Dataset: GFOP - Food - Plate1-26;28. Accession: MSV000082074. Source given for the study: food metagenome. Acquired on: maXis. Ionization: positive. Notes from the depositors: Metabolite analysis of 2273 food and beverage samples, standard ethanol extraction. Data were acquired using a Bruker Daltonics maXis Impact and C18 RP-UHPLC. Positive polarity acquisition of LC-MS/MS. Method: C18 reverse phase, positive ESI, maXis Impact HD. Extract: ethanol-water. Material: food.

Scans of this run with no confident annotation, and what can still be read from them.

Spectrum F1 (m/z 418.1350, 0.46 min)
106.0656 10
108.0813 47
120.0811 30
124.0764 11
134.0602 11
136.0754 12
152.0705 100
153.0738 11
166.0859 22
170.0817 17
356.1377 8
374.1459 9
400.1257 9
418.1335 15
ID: Main product ions: 152.0705 C8H10NO2+, 108.0813 C7H10N+. [M+H]+ of C17H23NO11; probably Cc1ncc(COC2OC(COC(=O)CC(=O)O)C(O)C(O)C2O)c(CO)c1O or a near isomer. Likely class: Pyridines and derivatives. Confidence 0.71.
Structure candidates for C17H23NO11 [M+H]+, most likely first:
- Cc1ncc(COC2OC(COC(=O)CC(=O)O)C(O)C(O)C2O)c(CO)c1O (71%)
- other (29%)

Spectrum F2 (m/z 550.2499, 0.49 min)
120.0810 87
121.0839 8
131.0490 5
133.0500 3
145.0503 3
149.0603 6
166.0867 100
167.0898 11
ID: Tentative composition C25H36N5O9+. This ion alone may not settle the call. Confidence 0.72.

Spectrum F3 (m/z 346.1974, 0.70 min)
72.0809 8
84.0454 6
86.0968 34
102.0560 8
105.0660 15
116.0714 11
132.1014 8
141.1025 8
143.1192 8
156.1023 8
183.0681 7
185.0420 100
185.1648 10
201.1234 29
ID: Likely formula C15H27N3O6 ([M+H]+, ion C15H28N3O6+). A better scan would help confirm this. Confidence 0.87.

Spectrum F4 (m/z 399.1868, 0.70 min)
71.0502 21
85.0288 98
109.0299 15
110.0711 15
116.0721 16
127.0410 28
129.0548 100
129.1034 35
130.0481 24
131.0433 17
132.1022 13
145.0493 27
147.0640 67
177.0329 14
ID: By mass alone: 116.0721 C5H10NO2+, 85.0288 C4H5O2+. No formula scored well. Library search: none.

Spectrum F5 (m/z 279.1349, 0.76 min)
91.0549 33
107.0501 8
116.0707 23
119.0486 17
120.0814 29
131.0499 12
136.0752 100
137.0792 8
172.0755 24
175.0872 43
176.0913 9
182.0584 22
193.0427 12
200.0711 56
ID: [M+H]+ of C14H18N2O4; probably tyrosyl-proline, NC(Cc1ccc(O)cc1)C(=O)N1CCCC1C(=O)O or a near isomer. Likely class: Carboxylic acids and derivatives. A better scan would help confirm this. Confidence 0.88.
Structure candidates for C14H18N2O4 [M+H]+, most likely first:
- tyrosyl-proline, NC(Cc1ccc(O)cc1)C(=O)N1CCCC1C(=O)O (88%)
- other (12%)

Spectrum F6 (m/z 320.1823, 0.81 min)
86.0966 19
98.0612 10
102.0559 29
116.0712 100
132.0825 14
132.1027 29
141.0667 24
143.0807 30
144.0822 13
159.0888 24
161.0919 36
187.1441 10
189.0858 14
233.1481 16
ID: Assigned ions: 161.0919 C6H13N2O3+, 116.0712 C5H10NO2+. Likely formula C13H25N3O6 ([M+H]+, ion C13H26N3O6+). Confidence 0.86.
Structure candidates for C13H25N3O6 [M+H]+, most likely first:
- Ser-Thr-Ile, CCC(C)C(NC(=O)C(NC(=O)C(N)CO)C(C)O)C(=O)O (14%)
- Ser-Thr-Leu, CC(C)CC(NC(=O)C(NC(=O)C(N)CO)C(C)O)C(=O)O (12%)
- other (74%)

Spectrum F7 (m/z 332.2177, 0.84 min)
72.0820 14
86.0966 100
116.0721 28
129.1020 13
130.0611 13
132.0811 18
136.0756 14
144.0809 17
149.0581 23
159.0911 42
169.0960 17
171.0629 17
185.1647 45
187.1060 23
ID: Likely formula C15H29N3O5 ([M+H]+, ion C15H30N3O5+). Likely class: Polypeptides. A better scan would help confirm this. Confidence 0.92.
Structure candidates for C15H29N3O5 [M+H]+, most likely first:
- Ile-Val-Thr, CCC(C)C(N)C(=O)NC(C(=O)NC(C(=O)O)C(C)O)C(C)C (24%)
- Leu-Val-Thr, CC(C)CC(N)C(=O)NC(C(=O)NC(C(=O)O)C(C)O)C(C)C (19%)
- other (57%)

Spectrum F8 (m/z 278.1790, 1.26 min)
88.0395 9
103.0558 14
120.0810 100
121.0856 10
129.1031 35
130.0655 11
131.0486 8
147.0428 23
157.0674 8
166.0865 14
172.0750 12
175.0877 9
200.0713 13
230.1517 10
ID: By mass alone: 88.0395 C3H6NO2+. No formula scored well. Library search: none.

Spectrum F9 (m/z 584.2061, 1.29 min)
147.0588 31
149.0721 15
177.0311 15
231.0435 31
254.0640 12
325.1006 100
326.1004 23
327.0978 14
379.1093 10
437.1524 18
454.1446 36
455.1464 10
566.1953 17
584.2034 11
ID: Mass differences fit H2O to 566.1953. Peaks explained: 566.1953 C21H36N5O9S2+, 149.0721 C8H9N2O+, 147.0588 C5H11N2OS+. Tentative composition C21H38N5O10S2+. Confidence 0.52.

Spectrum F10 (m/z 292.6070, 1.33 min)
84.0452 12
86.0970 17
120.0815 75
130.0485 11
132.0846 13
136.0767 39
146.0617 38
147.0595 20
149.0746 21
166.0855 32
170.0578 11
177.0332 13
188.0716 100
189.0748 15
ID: By mass alone: 86.0970 C5H12N+, 84.0452 C4H6NO+. No formula scored well. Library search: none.

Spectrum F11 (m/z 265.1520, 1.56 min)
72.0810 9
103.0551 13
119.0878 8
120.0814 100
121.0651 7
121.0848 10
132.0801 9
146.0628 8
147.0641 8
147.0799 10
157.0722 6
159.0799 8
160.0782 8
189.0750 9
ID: Fragment formulas: 147.0799 C10H11O+, 120.0814 C8H10N+, 103.0551 C8H7+. Likely formula C14H20N2O3 ([M+H]+, ion C14H21N2O3+). Likely class: Carboxylic acids and derivatives. Confidence 0.75.

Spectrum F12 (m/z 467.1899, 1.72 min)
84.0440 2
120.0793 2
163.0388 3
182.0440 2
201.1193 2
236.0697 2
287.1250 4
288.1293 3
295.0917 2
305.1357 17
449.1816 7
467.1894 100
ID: Mass differences fit H2O to 449.1816, C6H10O5 to 305.1357, C6H12O6 to 287.1250. Tentative formulas, best first: C22H28N4NaO6+ 0.20. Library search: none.

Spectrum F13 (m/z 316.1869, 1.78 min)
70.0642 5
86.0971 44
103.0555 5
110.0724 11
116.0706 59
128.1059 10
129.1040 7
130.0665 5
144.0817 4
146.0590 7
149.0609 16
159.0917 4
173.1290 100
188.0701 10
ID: Fragment formulas: 173.1290 C8H17N2O2+, 149.0609 C9H9O2+, 116.0706 C5H10NO2+, 86.0971 C5H12N+. Likely formula C14H25N3O5 ([M+H]+, ion C14H26N3O5+). Likely class: Carboxylic acids and derivatives. Confidence 0.95.
Structure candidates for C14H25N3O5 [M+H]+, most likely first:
- Ser-Ile-Pro, CCC(C)C(NC(=O)C(N)CO)C(=O)N1CCCC1C(=O)O (22%)
- Ser-Leu-Pro, CC(C)CC(NC(=O)C(N)CO)C(=O)N1CCCC1C(=O)O (17%)
- other (61%)

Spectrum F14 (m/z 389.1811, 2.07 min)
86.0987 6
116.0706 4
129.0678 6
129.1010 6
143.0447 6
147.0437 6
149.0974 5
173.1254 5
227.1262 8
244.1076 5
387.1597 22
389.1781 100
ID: Mass differences fit C6H10O5 to 227.1262. By mass alone: 116.0706 C5H10NO2+. No formula scored well. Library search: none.

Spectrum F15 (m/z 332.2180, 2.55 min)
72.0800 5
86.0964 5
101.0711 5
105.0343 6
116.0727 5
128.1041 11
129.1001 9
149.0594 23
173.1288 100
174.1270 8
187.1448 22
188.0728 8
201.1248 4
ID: Likely formula C15H29N3O5 ([M+H]+, ion C15H30N3O5+). Confidence 0.94.
Structure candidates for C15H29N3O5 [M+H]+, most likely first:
- Thr-Val-Leu, CC(C)CC(NC(=O)C(NC(=O)C(N)C(C)O)C(C)C)C(=O)O (21%)
- Thr-Val-Ile, CCC(C)C(NC(=O)C(NC(=O)C(N)C(C)O)C(C)C)C(=O)O (9%)
- other (70%)

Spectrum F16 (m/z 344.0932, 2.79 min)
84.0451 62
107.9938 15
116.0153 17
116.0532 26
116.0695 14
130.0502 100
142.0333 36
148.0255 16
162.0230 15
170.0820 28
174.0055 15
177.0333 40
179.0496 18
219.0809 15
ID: By mass alone: 116.0695 C5H10NO2+, 84.0451 C4H6NO+. No formula scored well. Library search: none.

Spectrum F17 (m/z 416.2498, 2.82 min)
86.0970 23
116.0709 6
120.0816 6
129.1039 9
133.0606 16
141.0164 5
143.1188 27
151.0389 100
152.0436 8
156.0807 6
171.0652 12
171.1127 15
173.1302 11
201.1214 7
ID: Likely formula C18H33N5O6 ([M+H]+, ion C18H34N5O6+). A better scan would help confirm this. Confidence 0.89.

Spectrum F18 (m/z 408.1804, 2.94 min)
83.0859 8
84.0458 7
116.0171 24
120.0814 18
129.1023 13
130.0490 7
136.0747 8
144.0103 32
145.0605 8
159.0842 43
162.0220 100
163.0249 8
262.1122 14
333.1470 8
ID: Peaks explained: 162.0220 C5H8NO3S+, 159.0842 C8H15OS+, 144.0103 C5H6NO2S+. Likely formula C16H29N3O7S ([M+H]+, ion C16H30N3O7S+). Likely class: Carboxylic acids and derivatives. Confidence 0.74.

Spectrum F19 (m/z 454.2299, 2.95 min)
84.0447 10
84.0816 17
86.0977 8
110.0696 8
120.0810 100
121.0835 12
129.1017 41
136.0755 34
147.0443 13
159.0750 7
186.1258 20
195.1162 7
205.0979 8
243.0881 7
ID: By mass alone: 120.0810 C8H10N+, 84.0816 C5H10N+, 84.0447 C4H6NO+. No formula scored well. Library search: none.

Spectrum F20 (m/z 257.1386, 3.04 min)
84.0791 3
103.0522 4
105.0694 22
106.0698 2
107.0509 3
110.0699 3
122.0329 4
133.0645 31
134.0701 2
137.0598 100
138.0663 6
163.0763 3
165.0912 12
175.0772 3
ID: Main product ions: 165.0912 C10H13O2+, 137.0598 C8H9O2+, 133.0645 C9H9O+, 105.0694 C8H9+. Tentatively 2-[4-(3-Hydroxypropyl)-2-methoxyphenoxy]-1,3-propanediol, COc1cc(CCCO)ccc1OC(CO)CO (C13H20O5, [M+H]+). Likely class: Phenol ethers. Confidence 0.63.
Structure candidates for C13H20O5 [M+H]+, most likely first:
- 2-[4-(3-Hydroxypropyl)-2-methoxyphenoxy]-1,3-propanediol, COc1cc(CCCO)ccc1OC(CO)CO (63%)
- other (37%)

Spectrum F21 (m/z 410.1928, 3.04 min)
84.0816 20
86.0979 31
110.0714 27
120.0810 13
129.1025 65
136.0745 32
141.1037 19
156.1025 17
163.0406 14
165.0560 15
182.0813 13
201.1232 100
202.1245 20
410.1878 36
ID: Tentatively Leu-Asp-Tyr, CC(C)CC(N)C(=O)NC(CC(=O)O)C(=O)NC(Cc1ccc(O)cc1)C(=O)O or a related isomer (C19H27N3O7, [M+H]+). Likely class: Polypeptides. Confidence 0.51.

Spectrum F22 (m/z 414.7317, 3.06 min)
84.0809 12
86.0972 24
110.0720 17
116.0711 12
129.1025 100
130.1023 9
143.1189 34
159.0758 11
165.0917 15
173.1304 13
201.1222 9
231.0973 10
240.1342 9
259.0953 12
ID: By mass alone: 116.0711 C5H10NO2+, 86.0972 C5H12N+, 84.0809 C5H10N+. No formula scored well. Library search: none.

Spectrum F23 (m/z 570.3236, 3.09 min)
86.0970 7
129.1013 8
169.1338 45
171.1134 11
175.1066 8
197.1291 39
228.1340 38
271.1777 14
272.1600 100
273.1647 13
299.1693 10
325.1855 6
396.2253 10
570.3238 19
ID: Likely formula C25H43N7O8 ([M+H]+, ion C25H44N7O8+). Likely class: Polypeptides. A better scan would help confirm this. Confidence 0.86.

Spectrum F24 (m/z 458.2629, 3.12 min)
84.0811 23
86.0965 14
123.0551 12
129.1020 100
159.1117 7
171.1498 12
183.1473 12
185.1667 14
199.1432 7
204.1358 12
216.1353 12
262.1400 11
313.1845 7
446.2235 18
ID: Tentative composition C25H36N3O5+. This spectrum alone may not be enough to confirm it. Confidence 0.59.

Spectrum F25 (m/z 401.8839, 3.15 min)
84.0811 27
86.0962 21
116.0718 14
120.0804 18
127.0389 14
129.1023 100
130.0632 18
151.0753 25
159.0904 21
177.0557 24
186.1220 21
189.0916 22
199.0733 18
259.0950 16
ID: By mass alone: 116.0718 C5H10NO2+, 86.0962 C5H12N+, 84.0811 C5H10N+. No formula scored well. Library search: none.

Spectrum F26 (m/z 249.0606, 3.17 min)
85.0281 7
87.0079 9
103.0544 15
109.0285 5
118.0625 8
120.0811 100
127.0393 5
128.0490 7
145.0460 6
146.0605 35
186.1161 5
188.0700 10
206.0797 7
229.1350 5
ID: By mass alone: 103.0544 C8H7+, 87.0079 C3H3O3+. No formula scored well. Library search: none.

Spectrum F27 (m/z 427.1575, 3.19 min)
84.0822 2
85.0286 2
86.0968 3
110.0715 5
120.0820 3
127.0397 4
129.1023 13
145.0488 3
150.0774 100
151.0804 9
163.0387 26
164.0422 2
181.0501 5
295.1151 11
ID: Mass differences fit C5H8O4 to 295.1151. Main product ions: 163.0387 C9H7O3+, 129.1023 C6H13N2O+, 110.0715 C5H8N3+. Likely formula C16H22N6O8 ([M+H]+, ion C16H23N6O8+). Likely class: Purine nucleosides. Confidence 0.78.
Structure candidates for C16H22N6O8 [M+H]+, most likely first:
- CC(O)C(NC(=O)N(C)c1ncnc2c1ncn2C1OC(CO)C(O)C1O)C(=O)O (51%)
- CN(C(=O)NC1OCC(O)C1O)c1ncnc2c1ncn2C1OC(CO)C(O)C1O (3%)
- other (46%)

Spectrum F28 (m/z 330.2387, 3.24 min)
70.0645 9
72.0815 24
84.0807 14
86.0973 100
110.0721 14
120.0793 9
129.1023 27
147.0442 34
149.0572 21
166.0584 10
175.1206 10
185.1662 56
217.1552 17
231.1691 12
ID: Peaks explained: 185.1662 C10H21N2O+, 147.0442 C9H7O2+, 86.0973 C5H12N+. Tentative composition C16H32N3O4+. Confidence 0.59.
Structure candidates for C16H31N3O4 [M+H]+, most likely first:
- Leu-Val-Val, CC(C)CC(N)C(=O)NC(C(=O)NC(C(=O)O)C(C)C)C(C)C (22%)
- Ile-Val-Val, CCC(C)C(N)C(=O)NC(C(=O)NC(C(=O)O)C(C)C)C(C)C (7%)
- Val-Ile-Val, CCC(C)C(NC(=O)C(N)C(C)C)C(=O)NC(C(=O)O)C(C)C (7%)
- other (64%)

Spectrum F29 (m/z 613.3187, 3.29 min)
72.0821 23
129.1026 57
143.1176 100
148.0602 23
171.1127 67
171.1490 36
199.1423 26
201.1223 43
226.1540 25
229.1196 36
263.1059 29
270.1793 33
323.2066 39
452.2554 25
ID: By mass alone: 72.0821 C4H10N+. No formula scored well. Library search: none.
